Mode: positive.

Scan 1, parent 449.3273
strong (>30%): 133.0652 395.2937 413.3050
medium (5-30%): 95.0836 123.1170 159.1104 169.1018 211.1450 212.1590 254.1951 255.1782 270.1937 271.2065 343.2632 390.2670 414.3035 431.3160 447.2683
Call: Neutral losses: H2O to 431.3160, 2 H2O to 413.3050, 3 H2O to 395.2937. It comes off at 5.4 min.

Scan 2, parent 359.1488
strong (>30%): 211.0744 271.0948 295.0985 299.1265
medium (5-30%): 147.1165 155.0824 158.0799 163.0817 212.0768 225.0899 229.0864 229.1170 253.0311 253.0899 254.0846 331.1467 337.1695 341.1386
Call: Neutral losses: H2O to 341.1386, C2H4O2 to 299.1265. Ion formula probably C20H23O6+. It comes off at 5.4 min.

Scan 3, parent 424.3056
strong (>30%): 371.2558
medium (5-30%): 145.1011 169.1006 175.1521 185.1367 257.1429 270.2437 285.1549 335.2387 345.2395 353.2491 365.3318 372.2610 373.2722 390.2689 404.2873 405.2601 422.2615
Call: Tentatively 3-alpha-7-beta-12-keto, CC(CCC(=O)O)C1CCC2C3C(O)CC4CC(O)CCC4(C)C3CC(=O)C12C or a related isomer (C24H38O5, [M+NH4]+). Class: Steroids and steroid derivatives. (p = 0.56). It comes off at 5.5 min.
Possible structures for C24H38O5 [M+NH4]+ (probability): 3-alpha-7-beta-12-keto, CC(CCC(=O)O)C1CCC2C3C(O)CC4CC(O)CCC4(C)C3CC(=O)C12C (26%); 7-Ketodeoxycholic acid, CC(CCC(=O)O)C1CCC2C3C(=O)CC4CC(O)CCC4(C)C3CC(O)C12C (16%); 3beta,7alpha,12alpha-Trihydroxychol-5-en-24-oic Acid, CC(CCC(=O)O)C1CCC2C3C(O)C=C4CC(O)CCC4(C)C3CC(O)C12C (4%); other (54%)

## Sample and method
Organism: Mus musculus
Acquired on: maXis
Health: autism spectrum disorder model
Data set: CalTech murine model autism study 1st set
